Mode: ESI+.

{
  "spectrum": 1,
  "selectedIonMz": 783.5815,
  "peaks": [[195.138, 5, "C12H19O2+"], [337.253, 5, "C24H33O+"], [339.269, 8, "C24H35O+"], [355.263, 100, "C24H35O2+"], [356.267, 23], [357.278, 99, "C24H37O2+"], [358.284, 32], [359.282, 8], [373.274, 27, "C24H37O3+"], [374.280, 4], [375.290, 5, "C24H39O3+"], [711.531, 11], [712.526, 5], [729.548, 10, "C48H73O5+"], [730.543, 12], [747.552, 7, "C48H75O6+"], [748.565, 4]]
}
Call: [M+H]+ of C48H78O8; a weak lead is CC(CCC(=O)O)C1CCC2C3C(O)CC4CC(OC(=O)CCC(C)C5CCC6C7C(O)CC8CC(O)CCC8(C)C7CC(O)C56C)CCC4(C)C3CCC12C or something close to it. It comes off at 519 s.
Structure candidates for C48H78O8 [M+H]+, most likely first: CC(CCC(=O)O)C1CCC2C3C(O)CC4CC(OC(=O)CCC(C)C5CCC6C7C(O)CC8CC(O)CCC8(C)C7CC(O)C56C)CCC4(C)C3CCC12C: 0.25 | CC(CCC(=O)OC1CCC2(C)C(C1)CC(O)C1C2CC(O)C2(C)C(C(C)CCC(=O)O)CCC12)C1CCC2C3CCC4CC(O)CCC4(C)C3CC(O)C12C: 0.12 | CC(CCC(=O)OC1CCC2(C)C(C1)CC(O)C1C2CC(O)C2(C)C(C(C)CCC(=O)O)CCC12)C1CCC2C3C(O)CC4CC(O)CCC4(C)C3CCC12C: 0.07 | none of these: 0.56

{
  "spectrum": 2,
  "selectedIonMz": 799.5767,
  "peaks": [[353.250, 7, "C24H33O2+"], [355.264, 100, "C24H35O2+"], [356.270, 24], [373.274, 11, "C24H37O3+"], [374.274, 6], [709.522, 4], [727.530, 11, "C48H71O5+"], [728.527, 7], [745.546, 5, "C48H73O6+"]]
}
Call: [M+H]+ of C48H78O9; a weak lead is CC(CCC(=O)OC1CCC2(C)C(C1)CC(O)C1C2CC(O)C2(C)C(C(C)CCC(=O)O)CCC12)C1CCC2C3C(O)CC4CC(O)CCC4(C)C3CC(O)C12C or something close to it. It comes off at 463 s.
Structure candidates for C48H78O9 [M+H]+, most likely first: CC(CCC(=O)OC1CCC2(C)C(C1)CC(O)C1C2CC(O)C2(C)C(C(C)CCC(=O)O)CCC12)C1CCC2C3C(O)CC4CC(O)CCC4(C)C3CC(O)C12C: 0.38 | CC(CCC(=O)OC(=O)CCC(C)C1CCC2C3C(O)CC4CC(O)CCC4(C)C3CC(O)C12C)C1CCC2C3C(O)CC4CC(O)CCC4(C)C3CC(O)C12C: 0.32 | none of these: 0.30

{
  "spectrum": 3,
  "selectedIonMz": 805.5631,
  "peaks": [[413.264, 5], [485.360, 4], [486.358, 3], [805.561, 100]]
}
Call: Ion formula probably C48H78NaO8+. This ion alone may not settle the call. It comes off at 520 s.

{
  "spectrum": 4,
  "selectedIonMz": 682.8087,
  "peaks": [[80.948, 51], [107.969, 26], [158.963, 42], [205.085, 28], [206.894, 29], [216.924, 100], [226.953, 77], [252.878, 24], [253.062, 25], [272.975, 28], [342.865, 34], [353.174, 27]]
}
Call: Likely inorganic or metal-containing ion. A better scan would help confirm this. It comes off at 722 s.

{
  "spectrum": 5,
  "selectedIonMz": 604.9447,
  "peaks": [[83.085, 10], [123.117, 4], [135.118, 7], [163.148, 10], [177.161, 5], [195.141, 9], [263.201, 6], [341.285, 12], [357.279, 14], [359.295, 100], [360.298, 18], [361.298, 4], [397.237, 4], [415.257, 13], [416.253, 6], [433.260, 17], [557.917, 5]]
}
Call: Low-mass fragments fit 163.148 C12H19+, 135.118 C10H15+, 83.085 C6H11+. It comes off at 439 s.

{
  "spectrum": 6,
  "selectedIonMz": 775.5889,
  "peaks": [[359.295, 19], [360.296, 6], [399.287, 100, "C24H40NaO3+"], [400.291, 29], [755.531, 8], [773.536, 4]]
}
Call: [2M+Na]+ of C24H40O3; probably Lithocholic acid, CC(CCC(=O)O)C1CCC2C3CCC4CC(O)CCC4(C)C3CCC12C or a near isomer. This ion alone may not settle the call. It comes off at 439 s.

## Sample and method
Species: Homo sapiens
MS platform: maXis
Preparation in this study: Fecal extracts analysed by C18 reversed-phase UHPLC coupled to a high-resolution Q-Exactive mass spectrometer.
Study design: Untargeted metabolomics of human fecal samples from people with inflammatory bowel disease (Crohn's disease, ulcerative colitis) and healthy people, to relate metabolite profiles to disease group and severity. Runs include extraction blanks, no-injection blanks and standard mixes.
Material: feces
Clinical group: Crohn's disease
Data set: IBD Severity Part 2 Human Samples
Tags: Human, IBD, Fecal, Serum
Repository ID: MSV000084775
